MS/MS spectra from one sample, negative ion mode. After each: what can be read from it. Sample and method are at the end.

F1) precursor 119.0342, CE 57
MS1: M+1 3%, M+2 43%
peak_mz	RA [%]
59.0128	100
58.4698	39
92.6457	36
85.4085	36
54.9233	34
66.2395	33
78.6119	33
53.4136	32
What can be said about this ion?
The ion is C4H7O4-. A better scan would help confirm this. Some main peaks are unassigned, so the spectrum may be mixed. Retention 1.8 min.

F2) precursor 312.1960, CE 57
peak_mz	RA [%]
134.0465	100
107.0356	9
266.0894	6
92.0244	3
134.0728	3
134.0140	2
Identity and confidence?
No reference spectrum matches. Formula candidates: C12H30N3O4S- 0.27. The spectrum may be mixed. Retention 1.8 min.

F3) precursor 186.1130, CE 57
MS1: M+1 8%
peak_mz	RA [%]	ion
115.0756	100	C6H11O2- (loss of C3H5NO)
186.1127	58	C9H16NO3- precursor
124.1121	57	C8H14N- (loss of CH2O3)
93.8860	17
95.9066	14
71.0127	13	C3H3O2-
93.8926	13
79.0940	11
Identity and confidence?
C9H16NO3-; most likely C9H17NO3 as [M-H]-. No structure assigned. Retention 1.8 min.

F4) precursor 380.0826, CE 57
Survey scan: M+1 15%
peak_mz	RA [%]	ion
112.9847	100	C2F3O2-
68.9948	68	CF3-
111.9743	8
154.0698	7
84.9670	6
What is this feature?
Likely Adenosine, Nc1ncnc2c1ncn2C1OC(CO)C(O)C1O (C10H13N5O4, [M+CF3COO]-). This ion alone may not settle the call. Retention 1.7 min.

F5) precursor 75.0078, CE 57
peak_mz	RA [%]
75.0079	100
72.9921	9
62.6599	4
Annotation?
The ion is C2H3O3-. A better scan would help confirm this. Retention 1.8 min.

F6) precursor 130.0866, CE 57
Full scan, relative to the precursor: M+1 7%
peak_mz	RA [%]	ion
130.0867	100	C6H12NO2- precursor
88.0395	15	C3H6NO2- (loss of C3H6)
80.6014	6
54.7503	6
Best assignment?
Best ion formula, uncertain: C6H12NO2-. A better scan would help confirm this. Retention 1.8 min.

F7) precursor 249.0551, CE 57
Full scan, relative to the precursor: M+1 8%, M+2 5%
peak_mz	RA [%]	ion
80.9643	100	HO3S-
249.0553	44	C8H13N2O5S- precursor
167.0816	10	C8H11N2O2- (loss of H2O3S)
110.1464	3
190.2401	3
50.0383	2
Which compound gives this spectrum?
Best ion formula, uncertain: C8H13N2O5S-. Retention 1.8 min.

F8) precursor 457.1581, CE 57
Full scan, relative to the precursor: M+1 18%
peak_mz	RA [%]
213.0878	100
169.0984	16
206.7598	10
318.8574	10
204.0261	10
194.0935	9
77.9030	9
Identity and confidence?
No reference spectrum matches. Formula: undetermined. Retention 1.7 min.

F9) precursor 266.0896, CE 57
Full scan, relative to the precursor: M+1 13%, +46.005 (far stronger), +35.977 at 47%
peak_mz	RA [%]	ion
134.0466	100	C5H4N5- deprotonated adenine
107.0355	13
266.0895	9	C10H12N5O4- precursor
92.0245	5	C4H2N3-
134.0166	2
134.0704	2
134.0815	1
65.0135	1
Annotation?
Likely Adenosine, Nc1ncnc2c1ncn2C1OC(CO)C(O)C1O (C10H13N5O4, [M-H]-). Retention 1.7 min.
Ranked candidates for C10H13N5O4 [M-H]-: Adenosine, Nc1ncnc2c1ncn2C1OC(CO)C(O)C1O: 78%; other: 22%

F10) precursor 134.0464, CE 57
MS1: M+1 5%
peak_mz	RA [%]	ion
134.0465	100	C5H4N5- precursor
107.0354	31	C4H3N4- (loss of HCN)
92.0245	9	C4H2N3- (loss of CH2N2)
65.0134	3	C3HN2- (loss of C2H3N3)
84.9024	1
54.9194	1
Identity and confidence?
Tentatively Adenine, Nc1nc[nH]c2ncnc1-2 (C5H5N5, [M-H]-). A better scan would help confirm this. Retention 1.7 min.
Ranked candidates for C5H5N5 [M-H]-: Adenine, Nc1nc[nH]c2ncnc1-2: 61%; other: 39%

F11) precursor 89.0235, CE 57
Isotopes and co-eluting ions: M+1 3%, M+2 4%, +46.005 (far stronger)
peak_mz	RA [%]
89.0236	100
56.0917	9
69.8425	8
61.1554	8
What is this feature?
The ion is C3H5O3-. A better scan would help confirm this. Retention 1.7 min.

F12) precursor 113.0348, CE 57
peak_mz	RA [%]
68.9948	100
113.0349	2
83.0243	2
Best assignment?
The ion is C4H5N2O2-. May be an in-source fragment. Some main peaks are unassigned, so the spectrum may be mixed. The spectrum may be mixed. Retention 1.8 min.

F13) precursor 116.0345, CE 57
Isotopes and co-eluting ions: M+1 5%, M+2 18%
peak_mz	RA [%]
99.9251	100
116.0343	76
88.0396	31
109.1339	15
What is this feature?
The ion is C4H6NO3-. Retention 1.7 min.

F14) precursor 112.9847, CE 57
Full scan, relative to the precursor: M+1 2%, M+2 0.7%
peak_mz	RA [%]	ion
68.9948	100	CF3- (loss of CO2)
112.9849	4	C2F3O2- precursor
Best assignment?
Likely Trifluoroacetic acid, O=C(O)C(F)(F)F (C2HF3O2, [M-H]-). A better scan would help confirm this. Retention 1.8 min.
Ranked candidates for C2HF3O2 [M-H]-: Trifluoroacetic acid, O=C(O)C(F)(F)F: 77%; other: 23%

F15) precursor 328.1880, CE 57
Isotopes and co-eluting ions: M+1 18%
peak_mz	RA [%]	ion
328.1876	100	C15H26N3O5- precursor
129.1024	59	C6H13N2O-
116.0705	28	C5H10NO2-
305.9536	8
Best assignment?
The ion is C15H26N3O5-. A better scan would help confirm this. Retention 1.8 min.

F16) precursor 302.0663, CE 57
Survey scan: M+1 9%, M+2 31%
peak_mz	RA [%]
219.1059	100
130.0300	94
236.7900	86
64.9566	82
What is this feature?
The ion is C10H13ClN5O4-. This ion alone may not settle the call. Some main peaks are unassigned, so the spectrum may be mixed. Retention 1.7 min.

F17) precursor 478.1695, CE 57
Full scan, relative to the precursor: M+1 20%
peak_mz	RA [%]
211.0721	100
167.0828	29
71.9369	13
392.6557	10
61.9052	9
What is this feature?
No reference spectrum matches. Formula candidates: C16H33NO13P- 0.09. Retention 1.7 min.

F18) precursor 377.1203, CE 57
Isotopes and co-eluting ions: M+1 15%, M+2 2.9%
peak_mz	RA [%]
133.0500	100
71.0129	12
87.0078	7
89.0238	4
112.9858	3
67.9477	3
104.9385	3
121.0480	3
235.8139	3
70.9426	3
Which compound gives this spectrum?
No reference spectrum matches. Formula candidates: C14H21N2O10- 0.42. Retention 1.7 min.

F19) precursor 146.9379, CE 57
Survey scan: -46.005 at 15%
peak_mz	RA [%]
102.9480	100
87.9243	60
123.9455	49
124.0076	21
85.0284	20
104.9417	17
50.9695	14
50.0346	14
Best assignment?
Probably not a sample metabolite as such: iron adduct ion, FeC2H3O4-. A better scan would help confirm this. Retention 1.8 min.

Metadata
Mass spectrometer: Thermo Q Exactive HF hybrid Orbitrap
Sample: dose: 20 µM; run type: medium control; material: bacterial growth medium; treatment: Flecainidehydrochloride; medium: Brain Heart Infusion; chromatography: HILIC; ACQUITY UPLC BEH Amide (150 x 2.1mm,1.7um)
Study: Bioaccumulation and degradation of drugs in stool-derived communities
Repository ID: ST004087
